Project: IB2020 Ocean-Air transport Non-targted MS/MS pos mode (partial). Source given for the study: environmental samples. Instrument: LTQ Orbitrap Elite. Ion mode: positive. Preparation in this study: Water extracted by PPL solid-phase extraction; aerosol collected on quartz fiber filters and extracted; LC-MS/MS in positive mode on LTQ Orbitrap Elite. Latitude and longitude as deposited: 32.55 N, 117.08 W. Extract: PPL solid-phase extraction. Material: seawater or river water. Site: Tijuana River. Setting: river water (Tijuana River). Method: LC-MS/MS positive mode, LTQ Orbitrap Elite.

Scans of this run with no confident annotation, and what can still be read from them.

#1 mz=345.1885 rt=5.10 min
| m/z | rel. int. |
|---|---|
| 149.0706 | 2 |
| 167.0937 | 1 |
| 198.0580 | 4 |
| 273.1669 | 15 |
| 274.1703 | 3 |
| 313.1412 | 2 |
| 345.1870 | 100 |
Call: C15H30NaO7+; most likely C15H30O7 as [M+Na]+. No structure assigned. This scan alone may not settle the call.
Possible structures for C15H30O7 [M+Na]+ (probability): 0.38 CCCCOCCOCCOCCOCCOCCC(=O)O | 0.62 other
Fragment ions: 345.1870 C15H30NaO7+ precursor | 273.1669 C12H26NaO5+ loss of C3H4O2

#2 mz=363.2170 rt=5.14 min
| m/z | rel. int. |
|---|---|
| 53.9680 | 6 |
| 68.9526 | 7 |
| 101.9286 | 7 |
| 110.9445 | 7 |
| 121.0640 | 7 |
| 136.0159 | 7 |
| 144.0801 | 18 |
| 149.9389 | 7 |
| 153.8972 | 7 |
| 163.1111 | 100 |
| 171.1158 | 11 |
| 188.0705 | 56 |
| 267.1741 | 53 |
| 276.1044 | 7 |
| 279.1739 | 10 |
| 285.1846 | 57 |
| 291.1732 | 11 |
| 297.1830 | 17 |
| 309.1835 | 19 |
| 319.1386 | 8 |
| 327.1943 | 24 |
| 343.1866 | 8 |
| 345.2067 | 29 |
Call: Neutral losses: 2 H2O to 327.1943, 3 H2O to 309.1835. Low-mass fragments fit 171.1158 C13H15+, 163.1111 C11H15O+, 144.0801 C10H10N+.

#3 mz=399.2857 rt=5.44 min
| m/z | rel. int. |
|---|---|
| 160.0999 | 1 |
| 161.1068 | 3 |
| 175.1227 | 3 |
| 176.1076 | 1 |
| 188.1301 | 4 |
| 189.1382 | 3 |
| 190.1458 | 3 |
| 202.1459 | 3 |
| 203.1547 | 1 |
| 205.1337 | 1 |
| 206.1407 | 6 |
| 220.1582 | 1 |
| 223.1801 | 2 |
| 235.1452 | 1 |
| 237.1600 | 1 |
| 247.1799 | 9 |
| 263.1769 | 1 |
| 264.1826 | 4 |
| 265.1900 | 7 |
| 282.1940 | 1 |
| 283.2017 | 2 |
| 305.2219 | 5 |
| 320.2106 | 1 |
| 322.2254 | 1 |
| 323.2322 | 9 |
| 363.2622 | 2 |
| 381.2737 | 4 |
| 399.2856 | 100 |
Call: Neutral losses: H2O to 381.2737, 2 H2O to 363.2622. Ranked ion formulas (unconfirmed): C21H39N2O5+ (score 0.89, explains 79%). The first would be C21H38N2O5 as [M+H]+. Under C21H39N2O5+: main product ions: 381.2737 C21H37N2O4+, 363.2622 C21H35N2O3+, 323.2322 C18H31N2O3+, 305.2219 C18H29N2O2+, 283.2017 C15H27N2O3+, 265.1900 C15H25N2O2+, 223.1801 C13H23N2O+, 205.1337 C12H17N2O+, 189.1382 C12H17N2+, 175.1227 C11H15N2+, 161.1068 C10H13N2+.
